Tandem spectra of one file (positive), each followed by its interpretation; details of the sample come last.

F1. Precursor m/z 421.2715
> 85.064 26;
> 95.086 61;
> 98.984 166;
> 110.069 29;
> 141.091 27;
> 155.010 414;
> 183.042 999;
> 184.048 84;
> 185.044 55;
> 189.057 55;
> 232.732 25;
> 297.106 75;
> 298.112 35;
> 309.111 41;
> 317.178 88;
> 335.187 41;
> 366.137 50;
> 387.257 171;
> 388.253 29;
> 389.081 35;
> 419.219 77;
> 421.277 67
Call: Best ion formula, uncertain: C21H42O6P+. This scan alone may not settle the call. Estimated probability 0.78. Retention time: 8.8 min.
Ranked candidates for C21H41O6P [M+H]+: CCCCCCCCCCCCCCCC(=O)OC=CCOP(=O)(O)OCC: 15% | CCCCCCCC=CCCCCCCCCC1OCC(COP(=O)(O)O)O1: 9% | CPA(18:0/0:0), CCCCCCCCCCCCCCCCCC(=O)OCC1COP(=O)(O)O1: 8% | CCCCCCCCC=CCCCCCCCC1OCC(COP(=O)(O)O)O1: 5% | other: 63%

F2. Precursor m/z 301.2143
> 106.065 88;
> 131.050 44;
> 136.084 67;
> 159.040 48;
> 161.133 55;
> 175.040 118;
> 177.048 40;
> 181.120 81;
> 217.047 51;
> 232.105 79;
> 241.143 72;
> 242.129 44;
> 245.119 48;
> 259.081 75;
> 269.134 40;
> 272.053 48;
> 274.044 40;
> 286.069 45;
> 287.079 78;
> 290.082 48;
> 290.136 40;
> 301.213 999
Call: Ion formula C18H30NaO2+; adduct and structure open. This ion alone may not settle the call. Retention time: 8.9 min.

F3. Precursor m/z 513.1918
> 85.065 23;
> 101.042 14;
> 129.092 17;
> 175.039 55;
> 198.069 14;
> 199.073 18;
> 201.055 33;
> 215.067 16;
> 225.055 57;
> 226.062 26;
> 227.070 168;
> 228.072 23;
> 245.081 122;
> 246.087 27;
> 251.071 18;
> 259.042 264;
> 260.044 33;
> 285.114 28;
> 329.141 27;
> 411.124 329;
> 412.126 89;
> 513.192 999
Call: Fragments with one fitting formula: 85.065 C5H9O+. Retention time: 8.9 min.

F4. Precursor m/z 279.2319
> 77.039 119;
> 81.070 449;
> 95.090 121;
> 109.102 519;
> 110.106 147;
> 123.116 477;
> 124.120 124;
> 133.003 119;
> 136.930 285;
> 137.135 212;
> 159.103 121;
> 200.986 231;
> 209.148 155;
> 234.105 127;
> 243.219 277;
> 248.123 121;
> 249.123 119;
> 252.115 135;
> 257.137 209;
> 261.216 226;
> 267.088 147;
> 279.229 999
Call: Fragments with one fitting formula: 123.116 C9H15+, 81.070 C6H9+. Retention time: 8.9 min.

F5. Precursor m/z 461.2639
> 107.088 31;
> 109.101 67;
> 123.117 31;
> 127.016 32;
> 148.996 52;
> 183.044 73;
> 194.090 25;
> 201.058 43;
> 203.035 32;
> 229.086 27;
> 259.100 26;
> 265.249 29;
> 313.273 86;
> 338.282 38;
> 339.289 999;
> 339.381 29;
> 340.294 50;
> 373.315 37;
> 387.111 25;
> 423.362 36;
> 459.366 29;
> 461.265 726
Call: Best ion formula, uncertain: C21H43NaO7P+. This scan alone may not settle the call. Retention time: 8.9 min.

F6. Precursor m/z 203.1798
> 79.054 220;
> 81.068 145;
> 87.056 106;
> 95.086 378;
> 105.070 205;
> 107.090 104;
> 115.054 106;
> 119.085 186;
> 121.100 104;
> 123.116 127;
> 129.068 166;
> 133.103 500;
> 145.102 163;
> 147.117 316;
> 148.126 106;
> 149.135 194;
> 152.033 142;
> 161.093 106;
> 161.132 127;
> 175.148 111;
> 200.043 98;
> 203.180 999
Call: Losses from the precursor: C2H4 to 175.148, C3H6 to 161.132, C4H8 to 147.117. Main product ions: 147.117 C11H15+, 95.086 C7H11+, 79.054 C6H7+. Ion formula C15H23+; adduct and structure open. Retention time: 8.9 min.

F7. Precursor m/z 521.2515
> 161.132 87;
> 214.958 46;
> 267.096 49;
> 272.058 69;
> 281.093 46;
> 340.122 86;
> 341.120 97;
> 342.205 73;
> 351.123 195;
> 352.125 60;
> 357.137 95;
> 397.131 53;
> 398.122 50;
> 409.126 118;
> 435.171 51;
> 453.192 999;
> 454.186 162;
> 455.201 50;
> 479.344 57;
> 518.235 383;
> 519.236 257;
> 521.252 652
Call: Peaks explained: 409.126 C21H22NaO7+, 351.123 C21H19O5+, 161.132 C12H17+. Best ion formula, uncertain: C29H38NaO7+. Retention time: 9.0 min.

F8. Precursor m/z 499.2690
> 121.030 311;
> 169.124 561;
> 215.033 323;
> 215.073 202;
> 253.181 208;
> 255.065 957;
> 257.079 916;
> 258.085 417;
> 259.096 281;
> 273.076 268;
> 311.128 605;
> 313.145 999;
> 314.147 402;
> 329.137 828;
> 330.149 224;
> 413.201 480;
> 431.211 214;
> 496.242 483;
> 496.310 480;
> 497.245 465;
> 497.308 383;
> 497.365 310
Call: Best ion formula, uncertain: C29H39O7+. Retention time: 9.0 min.

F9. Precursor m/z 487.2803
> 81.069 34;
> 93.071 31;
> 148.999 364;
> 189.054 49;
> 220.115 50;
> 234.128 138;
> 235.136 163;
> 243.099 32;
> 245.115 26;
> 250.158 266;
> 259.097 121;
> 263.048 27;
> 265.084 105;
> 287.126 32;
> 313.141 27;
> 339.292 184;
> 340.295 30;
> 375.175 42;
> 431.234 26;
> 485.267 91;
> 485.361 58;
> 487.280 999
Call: Fragment formulas: 287.126 C10H24O7P+, 189.054 C11H9O3+, 81.069 C6H9+. Best ion formula, uncertain: C23H45NaO7P+. Retention time: 9.0 min.

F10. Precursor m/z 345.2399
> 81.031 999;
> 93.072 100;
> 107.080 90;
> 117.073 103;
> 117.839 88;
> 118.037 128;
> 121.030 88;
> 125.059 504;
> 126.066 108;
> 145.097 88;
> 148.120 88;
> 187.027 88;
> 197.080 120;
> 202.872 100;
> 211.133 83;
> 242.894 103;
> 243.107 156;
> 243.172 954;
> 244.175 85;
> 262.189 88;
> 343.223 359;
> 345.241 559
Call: Peaks explained: 243.172 C15H24NaO+, 211.133 C12H19O3+, 81.031 C3H6NaO+. Best ion formula, uncertain: C20H34NaO3+. Estimated probability 0.57. Retention time: 9.0 min.

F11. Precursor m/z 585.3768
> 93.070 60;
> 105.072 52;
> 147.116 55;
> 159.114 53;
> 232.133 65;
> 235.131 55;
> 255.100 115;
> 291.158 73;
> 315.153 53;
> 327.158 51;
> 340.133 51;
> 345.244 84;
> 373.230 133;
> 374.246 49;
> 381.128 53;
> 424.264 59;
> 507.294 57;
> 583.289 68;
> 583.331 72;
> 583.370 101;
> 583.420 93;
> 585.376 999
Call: Main product ions: 345.244 C22H33O3+, 327.158 C18H24NaO4+, 291.158 C15H24NaO4+, 255.100 C14H16NaO3+, 235.131 C12H20NaO3+, 93.070 C7H9+. Best ion formula, uncertain: C33H54NaO7+. Retention time: 9.0 min.

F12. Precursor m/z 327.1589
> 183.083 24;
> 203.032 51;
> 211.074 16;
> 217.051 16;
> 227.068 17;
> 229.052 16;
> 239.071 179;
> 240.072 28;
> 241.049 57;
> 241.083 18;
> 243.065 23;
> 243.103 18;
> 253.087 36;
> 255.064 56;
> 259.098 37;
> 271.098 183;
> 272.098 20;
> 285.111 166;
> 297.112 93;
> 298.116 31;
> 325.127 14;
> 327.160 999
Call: Losses from the precursor: C3H6 to 285.111. Peaks explained: 297.112 C18H17O4+, 243.065 C14H11O4+, 241.049 C14H9O4+, 239.071 C15H11O3+. Ion C20H23O4+, likely [M+H]+ of C20H22O4; structure open. Retention time: 9.0 min.

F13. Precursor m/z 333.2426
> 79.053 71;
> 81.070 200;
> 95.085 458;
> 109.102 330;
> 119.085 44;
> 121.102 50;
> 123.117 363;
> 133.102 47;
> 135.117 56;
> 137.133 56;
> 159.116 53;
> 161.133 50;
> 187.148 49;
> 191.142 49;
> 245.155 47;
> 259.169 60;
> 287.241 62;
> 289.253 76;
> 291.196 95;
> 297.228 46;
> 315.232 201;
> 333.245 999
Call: Losses from the precursor: H2O to 315.232, C3H6 to 291.196, CO2 to 289.253. Fragment formulas: 123.117 C9H15+, 109.102 C8H13+, 95.085 C7H11+. Ion C21H33O3+, likely [M+H]+ of C21H32O3; structure open. Estimated probability 0.71. Retention time: 9.0 min.

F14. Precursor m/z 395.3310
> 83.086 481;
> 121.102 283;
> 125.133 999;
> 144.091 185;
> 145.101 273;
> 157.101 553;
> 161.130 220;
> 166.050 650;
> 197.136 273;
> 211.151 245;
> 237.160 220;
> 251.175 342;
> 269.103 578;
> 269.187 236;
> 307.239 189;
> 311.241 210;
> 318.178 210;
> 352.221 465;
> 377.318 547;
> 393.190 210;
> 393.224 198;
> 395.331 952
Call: Assigned ions: 157.101 C12H13+, 145.101 C11H13+, 125.133 C9H17+, 121.102 C9H13+, 83.086 C6H11+. Best ion formula, uncertain: C28H43O+. Some main peaks are unassigned, so the spectrum may be mixed. Retention time: 9.0 min.

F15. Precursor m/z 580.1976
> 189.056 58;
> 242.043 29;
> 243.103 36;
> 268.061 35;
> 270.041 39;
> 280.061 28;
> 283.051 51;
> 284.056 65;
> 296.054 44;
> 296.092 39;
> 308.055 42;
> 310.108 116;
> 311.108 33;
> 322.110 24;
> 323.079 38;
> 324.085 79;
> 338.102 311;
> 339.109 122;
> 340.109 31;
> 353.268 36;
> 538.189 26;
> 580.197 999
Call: Fragment formulas: 338.102 C19H16NO5+, 310.108 C18H16NO4+. Ion C34H30NO8+, likely [M+H]+ of C34H29NO8; structure open. Estimated probability 0.80. Retention time: 9.1 min.

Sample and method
Sample origin: Citrus sinensis
Acquired on: maXis 4G
Preparation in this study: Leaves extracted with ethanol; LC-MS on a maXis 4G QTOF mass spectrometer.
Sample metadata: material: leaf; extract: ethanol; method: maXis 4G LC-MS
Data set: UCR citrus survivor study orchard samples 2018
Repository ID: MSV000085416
